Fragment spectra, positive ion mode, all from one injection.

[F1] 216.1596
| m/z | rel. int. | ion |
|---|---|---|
| 55.0551 | 334 | C4H7+ |
| 56.9655 | 430 |  |
| 67.0547 | 395 | C5H7+ |
| 69.0706 | 392 | C5H9+ |
| 81.0705 | 492 | C6H9+ |
| 95.0860 | 552 | C7H11+ |
| 98.9759 | 332 |  |
| 109.1017 | 336 | C8H13+ |
| 133.1013 | 578 | C10H13+ |
| 155.0705 | 480 |  |
| 176.9326 | 365 |  |
| 176.9716 | 515 |  |
| 194.9432 | 999 |  |
| 198.1487 | 565 | C11H20NO2+ |
Interpretation: Tentative composition C11H22NO3+. Confidence 0.86. Retention time: 145 s.

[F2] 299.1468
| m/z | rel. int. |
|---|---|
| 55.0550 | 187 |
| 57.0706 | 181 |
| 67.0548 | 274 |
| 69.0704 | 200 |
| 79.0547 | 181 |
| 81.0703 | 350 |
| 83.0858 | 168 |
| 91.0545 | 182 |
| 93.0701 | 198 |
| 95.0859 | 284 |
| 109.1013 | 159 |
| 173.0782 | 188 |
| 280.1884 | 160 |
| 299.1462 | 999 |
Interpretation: Fragments with one fitting formula: 109.1013 C8H13+, 95.0859 C7H11+, 93.0701 C7H9+, 91.0545 C7H7+, 83.0858 C6H11+, 81.0703 C6H9+, 79.0547 C6H7+, 69.0704 C5H9+, 67.0548 C5H7+, 57.0706 C4H9+, 55.0550 C4H7+. Commonly read as 91.0545 (benzyl or tropylium), though other structures fit. Retention time: 146 s.

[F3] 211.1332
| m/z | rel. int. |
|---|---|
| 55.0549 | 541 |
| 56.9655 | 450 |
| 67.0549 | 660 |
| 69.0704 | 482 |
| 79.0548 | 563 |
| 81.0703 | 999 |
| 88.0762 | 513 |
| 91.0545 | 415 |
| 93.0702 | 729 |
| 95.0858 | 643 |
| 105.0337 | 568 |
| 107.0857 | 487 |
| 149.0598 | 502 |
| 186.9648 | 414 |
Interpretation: Fragments with one fitting formula: 107.0857 C8H11+, 95.0858 C7H11+, 93.0702 C7H9+, 91.0545 C7H7+, 88.0762 C4H10NO+, 81.0703 C6H9+, 79.0548 C6H7+, 69.0704 C5H9+, 67.0549 C5H7+, 55.0549 C4H7+. Commonly read as 91.0545 (benzyl or tropylium), though other structures fit. Retention time: 146 s.

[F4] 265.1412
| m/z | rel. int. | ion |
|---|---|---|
| 55.0549 | 195 | C4H7+ |
| 57.0706 | 119 | C4H9+ |
| 67.0548 | 251 | C5H7+ |
| 69.0705 | 290 | C5H9+ |
| 79.0547 | 170 | C6H7+ |
| 81.0704 | 334 | C6H9+ |
| 83.0861 | 133 | C6H11+ |
| 91.0546 | 116 | C7H7+ |
| 93.0702 | 158 | C7H9+ |
| 95.0496 | 124 | C6H7O+ |
| 95.0859 | 278 | C7H11+ |
| 105.0702 | 130 | C8H9+ |
| 109.1013 | 146 | C8H13+ |
| 265.1405 | 999 | C13H22NaO4+ precursor |
Interpretation: Tentative composition C13H22NaO4+. Confidence 0.54. Retention time: 146 s.

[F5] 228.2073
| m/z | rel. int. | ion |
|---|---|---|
| 55.0550 | 587 | C4H7+ |
| 57.0706 | 431 | C4H9+ |
| 67.0549 | 621 | C5H7+ |
| 69.0704 | 659 | C5H9+ |
| 72.0814 | 999 | C4H10N+ |
| 79.0548 | 430 | C6H7+ |
| 81.0704 | 868 | C6H9+ |
| 93.0702 | 565 | C7H9+ |
| 95.0859 | 824 | C7H11+ |
| 109.1016 | 466 | C8H13+ |
| 135.0805 | 541 |  |
| 171.0566 | 472 |  |
| 183.1494 | 644 | C10H19N2O+ |
| 208.0746 | 982 |  |
Interpretation: Composition C12H26N3O+; not identified further. This scan alone may not settle the call. Confidence 0.92. Retention time: 147 s.

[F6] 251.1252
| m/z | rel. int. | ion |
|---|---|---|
| 55.0549 | 251 | C4H7+ |
| 59.0499 | 999 | C3H7O+ |
| 67.0549 | 326 | C5H7+ |
| 69.0704 | 290 | C5H9+ |
| 79.0548 | 308 | C6H7+ |
| 81.0705 | 427 | C6H9+ |
| 91.0546 | 225 | C7H7+ |
| 93.0702 | 249 | C7H9+ |
| 95.0860 | 510 | C7H11+ |
| 105.0700 | 211 | C8H9+ |
| 119.0856 | 217 | C9H11+ |
| 229.0741 | 222 |  |
| 249.1471 | 211 |  |
| 251.1259 | 798 | C12H20NaO4+ precursor |
Interpretation: Ion C12H20NaO4+, likely [M+Na]+ of C12H20O4; structure open. This ion alone may not settle the call. Confidence 0.89. Retention time: 148 s.

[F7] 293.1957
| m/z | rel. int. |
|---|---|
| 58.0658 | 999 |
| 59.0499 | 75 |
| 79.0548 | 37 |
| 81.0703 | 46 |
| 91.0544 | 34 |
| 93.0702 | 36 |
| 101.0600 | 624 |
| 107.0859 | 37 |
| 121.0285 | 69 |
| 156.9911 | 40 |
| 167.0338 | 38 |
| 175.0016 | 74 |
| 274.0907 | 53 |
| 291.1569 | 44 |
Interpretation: Tentative composition C14H29O6+. This scan alone may not settle the call. Retention time: 149 s.

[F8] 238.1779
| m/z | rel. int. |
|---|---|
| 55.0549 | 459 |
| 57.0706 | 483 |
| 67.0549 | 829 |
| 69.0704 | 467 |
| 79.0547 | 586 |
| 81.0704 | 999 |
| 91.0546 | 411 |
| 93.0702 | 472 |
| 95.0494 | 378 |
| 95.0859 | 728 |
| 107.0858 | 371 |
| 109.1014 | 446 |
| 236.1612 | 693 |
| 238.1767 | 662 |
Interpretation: Fragments with one fitting formula: 69.0704 C5H9+, 57.0706 C4H9+, 55.0549 C4H7+. Retention time: 150 s.

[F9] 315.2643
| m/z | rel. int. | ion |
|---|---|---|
| 57.0707 | 94 | C4H9+ |
| 67.0549 | 104 | C5H7+ |
| 71.0862 | 112 | C5H11+ |
| 79.0548 | 89 | C6H7+ |
| 81.0703 | 174 | C6H9+ |
| 84.9604 | 48 |  |
| 91.0546 | 90 | C7H7+ |
| 93.0703 | 86 | C7H9+ |
| 95.0858 | 116 | C7H11+ |
| 151.0390 | 100 |  |
| 179.0340 | 109 |  |
| 212.2007 | 999 | C13H26NO+ |
| 213.2043 | 167 |  |
| 263.1643 | 148 |  |
Interpretation: Ion C17H35N2O3+, likely [M+H]+ of C17H34N2O3; structure open. Likely class: Carboxylic acids and derivatives. Confidence 0.81. Retention time: 152 s.
Possible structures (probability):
2-[3-(decanoylamino)propyl-dimethylazaniumyl]acetate, CCCCCCCCCC(=O)NCCC[N+](C)(C)CC(=O)[O-] as [M+H]+: 0.39
carboxymethyl-[3-(decanoylamino)propyl]-dimethylazanium, CCCCCCCCCC(=O)NCCC[N+](C)(C)CC(=O)O as [M]+: 0.18
other: 0.43

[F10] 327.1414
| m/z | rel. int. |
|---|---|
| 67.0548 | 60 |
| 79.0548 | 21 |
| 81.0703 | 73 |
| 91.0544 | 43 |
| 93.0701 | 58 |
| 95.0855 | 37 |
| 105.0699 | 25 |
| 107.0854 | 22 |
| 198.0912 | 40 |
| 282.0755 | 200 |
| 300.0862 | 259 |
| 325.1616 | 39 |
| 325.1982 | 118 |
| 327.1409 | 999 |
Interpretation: Fragments with one fitting formula: 107.0854 C8H11+, 105.0699 C8H9+, 95.0855 C7H11+, 93.0701 C7H9+, 91.0544 C7H7+, 81.0703 C6H9+, 79.0548 C6H7+, 67.0548 C5H7+. Commonly read as 91.0544 (benzyl or tropylium), though other structures fit. Retention time: 153 s.

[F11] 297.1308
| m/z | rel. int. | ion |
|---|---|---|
| 57.0706 | 183 | C4H9+ |
| 67.0549 | 154 | C5H7+ |
| 69.0706 | 148 | C5H9+ |
| 73.0290 | 123 | C3H5O2+ |
| 81.0703 | 266 | C6H9+ |
| 91.0546 | 252 | C7H7+ |
| 93.0704 | 228 | C7H9+ |
| 95.0860 | 254 | C7H11+ |
| 105.0704 | 141 | C8H9+ |
| 109.1015 | 138 | C8H13+ |
| 234.1360 | 140 |  |
| 295.1519 | 137 |  |
| 295.1881 | 274 |  |
| 297.1310 | 999 | C13H22NaO6+ precursor |
Interpretation: Composition C13H22NaO6+; not identified further. This ion alone may not settle the call. Confidence 0.92. Retention time: 153 s.

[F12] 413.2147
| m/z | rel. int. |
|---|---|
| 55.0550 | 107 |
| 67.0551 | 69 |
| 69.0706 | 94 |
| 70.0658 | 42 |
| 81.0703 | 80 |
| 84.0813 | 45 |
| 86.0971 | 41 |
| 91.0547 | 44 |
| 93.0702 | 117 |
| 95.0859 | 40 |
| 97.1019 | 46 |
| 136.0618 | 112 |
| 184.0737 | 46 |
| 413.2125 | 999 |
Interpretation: Fragments with one fitting formula: 97.1019 C7H13+, 95.0859 C7H11+, 93.0702 C7H9+, 91.0547 C7H7+, 86.0971 C5H12N+, 84.0813 C5H10N+, 81.0703 C6H9+, 70.0658 C4H8N+, 69.0706 C5H9+, 67.0551 C5H7+, 55.0550 C4H7+. Commonly read as 91.0547 (benzyl or tropylium), 84.0813 (lysine or pipecolate immonium), 70.0658 (proline immonium), though other structures fit. Retention time: 154 s.

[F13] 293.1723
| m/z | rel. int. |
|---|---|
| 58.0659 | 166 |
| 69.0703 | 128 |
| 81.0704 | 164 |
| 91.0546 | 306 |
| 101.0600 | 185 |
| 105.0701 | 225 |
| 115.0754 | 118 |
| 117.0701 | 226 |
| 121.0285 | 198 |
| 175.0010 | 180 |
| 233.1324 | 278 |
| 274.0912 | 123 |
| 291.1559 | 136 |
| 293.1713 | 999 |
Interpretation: Fragments with one fitting formula: 101.0600 C5H9O2+, 91.0546 C7H7+, 81.0704 C6H9+, 69.0703 C5H9+, 58.0659 C3H8N+. Commonly read as 91.0546 (benzyl or tropylium), though other structures fit. Retention time: 155 s.

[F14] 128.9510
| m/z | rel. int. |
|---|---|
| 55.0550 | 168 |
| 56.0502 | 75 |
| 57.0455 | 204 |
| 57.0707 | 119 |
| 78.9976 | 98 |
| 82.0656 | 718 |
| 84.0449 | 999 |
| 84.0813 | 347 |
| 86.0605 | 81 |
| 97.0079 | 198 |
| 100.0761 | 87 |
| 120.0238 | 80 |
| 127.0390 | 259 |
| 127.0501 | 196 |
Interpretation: Unassigned. Retention time: 156 s.

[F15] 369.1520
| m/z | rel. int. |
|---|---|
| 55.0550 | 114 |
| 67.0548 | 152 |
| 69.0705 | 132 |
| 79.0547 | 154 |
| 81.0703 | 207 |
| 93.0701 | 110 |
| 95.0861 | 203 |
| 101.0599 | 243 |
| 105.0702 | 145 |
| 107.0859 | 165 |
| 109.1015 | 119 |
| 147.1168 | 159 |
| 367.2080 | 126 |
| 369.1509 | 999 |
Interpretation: Fragments with one fitting formula: 147.1168 C11H15+, 109.1015 C8H13+, 107.0859 C8H11+, 105.0702 C8H9+, 101.0599 C5H9O2+, 95.0861 C7H11+, 93.0701 C7H9+, 81.0703 C6H9+, 79.0547 C6H7+, 69.0705 C5H9+, 67.0548 C5H7+, 55.0550 C4H7+. Retention time: 156 s.

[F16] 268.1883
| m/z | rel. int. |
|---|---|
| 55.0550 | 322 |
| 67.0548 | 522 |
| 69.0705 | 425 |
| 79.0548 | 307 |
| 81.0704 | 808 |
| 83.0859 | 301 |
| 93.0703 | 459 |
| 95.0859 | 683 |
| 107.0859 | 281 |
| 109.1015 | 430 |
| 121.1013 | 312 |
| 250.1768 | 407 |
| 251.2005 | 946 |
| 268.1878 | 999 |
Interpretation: Fragments with one fitting formula: 83.0859 C6H11+, 69.0705 C5H9+, 67.0548 C5H7+, 55.0550 C4H7+. Retention time: 158 s.

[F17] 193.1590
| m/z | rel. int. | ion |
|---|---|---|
| 58.0659 | 279 |  |
| 67.0549 | 250 | C5H7+ |
| 81.0704 | 329 | C6H9+ |
| 91.0546 | 239 | C7H7+ |
| 93.0702 | 226 | C7H9+ |
| 95.0860 | 351 | C7H11+ |
| 105.0702 | 211 | C8H9+ |
| 107.0857 | 214 | C8H11+ |
| 109.1015 | 199 | C8H13+ |
| 119.0493 | 517 |  |
| 133.1012 | 211 | C10H13+ |
| 135.0441 | 999 |  |
| 175.1481 | 352 | C13H19+ |
| 193.1587 | 526 | C13H21O+ precursor |
Interpretation: Composition C13H21O+; not identified further. Confidence 0.99. Retention time: 158 s.

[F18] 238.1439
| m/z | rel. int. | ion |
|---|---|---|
| 57.0706 | 131 | C4H9+ |
| 67.0549 | 153 | C5H7+ |
| 69.0704 | 89 | C5H9+ |
| 81.0704 | 195 | C6H9+ |
| 93.0702 | 107 | C7H9+ |
| 95.0859 | 258 | C7H11+ |
| 107.0857 | 85 | C8H11+ |
| 109.0651 | 154 | C7H9O+ |
| 109.1014 | 136 | C8H13+ |
| 121.1011 | 81 | C9H13+ |
| 136.1120 | 151 | C9H14N+ |
| 178.1225 | 999 | C11H16NO+ |
| 179.1262 | 107 |  |
| 238.1434 | 783 | C13H20NO3+ precursor |
Interpretation: Tentative composition C13H20NO3+. Confidence 0.80. Retention time: 160 s.

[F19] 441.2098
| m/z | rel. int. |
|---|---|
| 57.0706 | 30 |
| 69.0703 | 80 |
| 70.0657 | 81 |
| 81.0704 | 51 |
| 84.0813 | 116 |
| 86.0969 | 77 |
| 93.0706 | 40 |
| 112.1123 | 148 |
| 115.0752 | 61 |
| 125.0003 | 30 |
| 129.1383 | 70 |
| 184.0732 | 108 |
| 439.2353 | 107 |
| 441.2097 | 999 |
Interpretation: Fragments with one fitting formula: 129.1383 C7H17N2+, 112.1123 C7H14N+, 93.0706 C7H9+, 86.0969 C5H12N+, 84.0813 C5H10N+, 81.0704 C6H9+, 70.0657 C4H8N+, 69.0703 C5H9+, 57.0706 C4H9+. Commonly read as 84.0813 (lysine or pipecolate immonium), 70.0657 (proline immonium), though other structures fit. Retention time: 160 s.

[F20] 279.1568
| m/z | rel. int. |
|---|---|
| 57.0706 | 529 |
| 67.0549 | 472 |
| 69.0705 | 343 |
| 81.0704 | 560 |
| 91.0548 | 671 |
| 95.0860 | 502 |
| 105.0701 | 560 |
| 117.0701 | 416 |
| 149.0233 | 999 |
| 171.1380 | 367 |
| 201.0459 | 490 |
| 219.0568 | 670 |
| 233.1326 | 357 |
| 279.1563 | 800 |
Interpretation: Fragments with one fitting formula: 95.0860 C7H11+, 81.0704 C6H9+, 69.0705 C5H9+, 67.0549 C5H7+, 57.0706 C4H9+. Retention time: 161 s.

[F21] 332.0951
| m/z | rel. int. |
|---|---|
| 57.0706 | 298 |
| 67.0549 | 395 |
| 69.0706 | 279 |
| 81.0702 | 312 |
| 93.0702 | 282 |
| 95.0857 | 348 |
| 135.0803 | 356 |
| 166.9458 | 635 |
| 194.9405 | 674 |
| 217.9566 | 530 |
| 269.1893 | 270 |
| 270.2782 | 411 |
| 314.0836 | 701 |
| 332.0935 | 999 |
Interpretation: Fragments with one fitting formula: 95.0857 C7H11+, 93.0702 C7H9+, 81.0702 C6H9+, 69.0706 C5H9+, 67.0549 C5H7+, 57.0706 C4H9+. Retention time: 161 s.

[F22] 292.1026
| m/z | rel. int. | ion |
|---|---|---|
| 57.0705 | 186 | C4H9+ |
| 60.0452 | 140 | C2H6NO+ |
| 67.0549 | 132 | C5H7+ |
| 81.0705 | 180 | C6H9+ |
| 88.0761 | 459 | C4H10NO+ |
| 95.0859 | 134 | C7H11+ |
| 101.0600 | 130 | C5H9O2+ |
| 121.0285 | 275 | C7H5O2+ |
| 167.0341 | 158 | C8H7O4+ |
| 242.2472 | 356 |  |
| 274.0913 | 244 |  |
| 290.2679 | 999 |  |
| 290.2963 | 229 |  |
| 292.1013 | 147 | C11H18NO8+ precursor |
Interpretation: Ion C11H18NO8+, likely [M+H]+ of C11H17NO8; structure open. Confidence 0.72. Retention time: 162 s.
Possible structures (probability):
5-N-Acetyl-2-deoxy-2,3-didehydro-neuraminic acid, CC(=O)NC1C(O)C=C(C(=O)O)OC1C(O)C(O)CO as [M+H]+: 0.21
N-acetylneuraminate, CC(=O)NC1C(O)CC(O)(C(=O)O)OC1C(O)C(O)CO as [M+H-H2O]+: 0.18
CC(=O)NC1C2CC(O)(OC1C(O)C(O)CO)C(=O)O2 as [M+H]+: 0.10
N-acetyl-2,7-anhydro-alpha-neuraminic acid, CC(=O)NC1C(O)CC2(C(=O)O)OC(C(O)CO)C1O2 as [M+H]+: 0.04
CC(=O)NC1C=C(C(=O)O)OC(C(O)C(O)CO)C1O as [M+H]+: 0.04
other: 0.43

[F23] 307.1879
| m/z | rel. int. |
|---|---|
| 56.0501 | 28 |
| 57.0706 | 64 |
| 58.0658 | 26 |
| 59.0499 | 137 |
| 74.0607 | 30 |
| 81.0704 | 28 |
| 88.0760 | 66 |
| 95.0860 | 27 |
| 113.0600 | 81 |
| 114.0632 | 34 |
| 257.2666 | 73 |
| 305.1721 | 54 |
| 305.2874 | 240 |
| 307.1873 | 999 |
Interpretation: Composition C16H28NaO4+; not identified further. This scan alone may not settle the call. Retention time: 163 s.

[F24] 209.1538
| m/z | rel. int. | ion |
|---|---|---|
| 55.0550 | 139 | C4H7+ |
| 57.0706 | 137 | C4H9+ |
| 67.0549 | 154 | C5H7+ |
| 69.0705 | 105 | C5H9+ |
| 79.0548 | 90 | C6H7+ |
| 81.0704 | 168 | C6H9+ |
| 84.9602 | 551 |  |
| 91.0547 | 90 | C7H7+ |
| 93.0703 | 115 | C7H9+ |
| 95.0859 | 162 | C7H11+ |
| 107.0858 | 97 | C8H11+ |
| 117.9596 | 140 |  |
| 125.9862 | 170 |  |
| 209.1535 | 999 | C13H21O2+ precursor |
Interpretation: Composition C13H21O2+; not identified further. Confidence 1.00. Retention time: 164 s.

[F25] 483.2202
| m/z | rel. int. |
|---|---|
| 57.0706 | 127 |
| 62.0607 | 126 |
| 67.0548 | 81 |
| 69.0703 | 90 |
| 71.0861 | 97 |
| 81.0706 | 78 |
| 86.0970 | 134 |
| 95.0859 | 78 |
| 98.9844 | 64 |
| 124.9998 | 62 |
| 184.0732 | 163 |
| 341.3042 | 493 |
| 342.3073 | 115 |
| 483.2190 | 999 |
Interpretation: Fragments with one fitting formula: 95.0859 C7H11+, 86.0970 C5H12N+, 81.0706 C6H9+, 71.0861 C5H11+, 69.0703 C5H9+, 67.0548 C5H7+, 62.0607 C2H8NO+, 57.0706 C4H9+. Retention time: 164 s.

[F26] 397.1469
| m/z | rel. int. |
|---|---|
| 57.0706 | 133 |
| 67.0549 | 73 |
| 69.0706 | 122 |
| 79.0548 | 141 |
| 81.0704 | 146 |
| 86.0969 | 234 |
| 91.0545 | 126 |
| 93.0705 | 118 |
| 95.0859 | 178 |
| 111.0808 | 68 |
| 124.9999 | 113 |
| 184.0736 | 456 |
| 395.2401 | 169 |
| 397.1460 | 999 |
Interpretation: Fragments with one fitting formula: 111.0808 C7H11O+, 95.0859 C7H11+, 93.0705 C7H9+, 91.0545 C7H7+, 86.0969 C5H12N+, 81.0704 C6H9+, 79.0548 C6H7+, 69.0706 C5H9+, 67.0549 C5H7+, 57.0706 C4H9+. Commonly read as 91.0545 (benzyl or tropylium), though other structures fit. Retention time: 164 s.

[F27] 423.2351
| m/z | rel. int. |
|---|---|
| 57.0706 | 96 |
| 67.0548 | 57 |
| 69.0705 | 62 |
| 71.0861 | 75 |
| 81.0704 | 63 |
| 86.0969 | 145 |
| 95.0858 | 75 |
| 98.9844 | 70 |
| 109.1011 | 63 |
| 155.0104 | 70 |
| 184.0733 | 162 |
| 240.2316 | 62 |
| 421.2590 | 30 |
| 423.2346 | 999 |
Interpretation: Fragments with one fitting formula: 109.1011 C8H13+, 95.0858 C7H11+, 86.0969 C5H12N+, 81.0704 C6H9+, 71.0861 C5H11+, 69.0705 C5H9+, 67.0548 C5H7+, 57.0706 C4H9+. Retention time: 165 s.

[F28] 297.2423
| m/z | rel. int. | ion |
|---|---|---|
| 55.0549 | 436 | C4H7+ |
| 57.0706 | 694 | C4H9+ |
| 67.0548 | 714 | C5H7+ |
| 69.0705 | 599 | C5H9+ |
| 79.0548 | 580 | C6H7+ |
| 81.0703 | 999 | C6H9+ |
| 83.0861 | 429 | C6H11+ |
| 93.0703 | 574 | C7H9+ |
| 95.0859 | 908 | C7H11+ |
| 107.0859 | 590 | C8H11+ |
| 109.1014 | 491 | C8H13+ |
| 121.1015 | 350 | C9H13+ |
| 135.1170 | 300 | C10H15+ |
| 279.2307 | 783 |  |
Interpretation: Tentatively the lipid FA 18:1;O2 (C18H34O4, [M+H-H2O]+). Confidence 0.54. Retention time: 165 s.

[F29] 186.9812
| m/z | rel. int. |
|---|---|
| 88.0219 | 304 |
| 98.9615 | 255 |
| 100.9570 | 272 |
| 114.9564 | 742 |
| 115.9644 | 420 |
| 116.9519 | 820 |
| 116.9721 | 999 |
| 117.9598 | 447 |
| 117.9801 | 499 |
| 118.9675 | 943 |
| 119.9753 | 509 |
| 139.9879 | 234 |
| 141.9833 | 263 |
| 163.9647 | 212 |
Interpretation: Reads as inorganic or metal-containing ion. Confidence 0.80. Retention time: 167 s.

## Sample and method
MS platform: Q Exactive
Sample: run type: blank; method: C8 column, positive mode, Q Exactive
Data set: Carnitine Heart Slices Positive Mode 452019
